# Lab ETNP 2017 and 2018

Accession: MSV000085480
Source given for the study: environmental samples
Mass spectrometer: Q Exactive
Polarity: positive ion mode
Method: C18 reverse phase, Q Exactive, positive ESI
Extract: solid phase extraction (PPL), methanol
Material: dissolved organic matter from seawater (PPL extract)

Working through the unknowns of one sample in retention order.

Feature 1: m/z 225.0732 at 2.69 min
93.0698 22 C7H9+
95.0493 25 C6H7O+
95.0854 40 C7H11+
97.0648 32 C6H9O+
107.0854 22 C8H11+
109.0648 47 C7H9O+
109.1011 23
111.0439 22 C6H7O2+
114.0911 25
119.0857 35
121.0646 23 C8H9O+
121.1012 17
123.0804 103
125.0595 27 C7H9O2+
133.1012 21
135.0803 29
137.0593 36 C8H9O2+ loss of CH5NaO3
137.0961 63
139.0756 22 C8H11O2+ loss of CH3NaO3
147.0807 39
151.0753 46 C9H11O2+ loss of H3NaO3
151.1123 24
161.0599 20
161.0962 40
165.0544 27 C9H9O3+ loss of H5NaO2
165.0908 66
167.0703 42 C9H11O3+ loss of H3NaO2
179.0680 425 C8H12NaO3+ loss of CH2O2
179.1056 57
180.1014 21
189.0888 21
191.0161 25
207.0633 60 C9H12NaO4+ loss of H2O
207.1157 60
208.0970 36
225.0735 999 precursor
Result: Likely formula C9H14O5 ([M+Na]+, ion C9H14NaO5+). Confidence 0.74.

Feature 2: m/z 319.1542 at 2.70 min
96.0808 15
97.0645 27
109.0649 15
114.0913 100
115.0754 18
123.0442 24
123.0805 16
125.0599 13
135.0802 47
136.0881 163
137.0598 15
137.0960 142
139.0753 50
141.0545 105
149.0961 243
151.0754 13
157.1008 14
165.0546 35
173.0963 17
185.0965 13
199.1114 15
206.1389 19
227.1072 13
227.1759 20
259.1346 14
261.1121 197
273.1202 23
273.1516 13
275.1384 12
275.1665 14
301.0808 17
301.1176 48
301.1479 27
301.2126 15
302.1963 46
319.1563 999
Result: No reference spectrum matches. Formula: undetermined. Small ions: 157.1008 C12H13+, 151.0754 C9H11O2+, 149.0961 C10H13O+, 141.0545 C7H9O3+, 139.0753 C8H11O2+, 137.0598 C8H9O2+, 135.0802 C9H11O+, 125.0599 C7H9O2+, 123.0442 C7H7O2+, 115.0754 C6H11O2+, 114.0913 C6H12NO+, 109.0649 C7H9O+, 97.0645 C6H9O+, 96.0808 C6H10N+.

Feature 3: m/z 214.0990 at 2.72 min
95.0491 49 C6H7O+
123.0804 203
140.0789 31
141.0004 64
145.0885 54
158.0269 35
160.1120 288 C11H14N+ loss of H3ClO
164.1068 24
196.0886 999 C11H15ClN+ loss of H2O
196.1311 49
214.0993 701 precursor
Result: Best ion formula, uncertain: C11H17ClNO+. Class: Benzene and substituted derivatives. Confidence 0.66.
Ranked candidates for C11H16ClNO [M+H]+: Clorprenaline, CC(C)NCC(O)c1ccccc1Cl, p=24%; none of these, p=76%
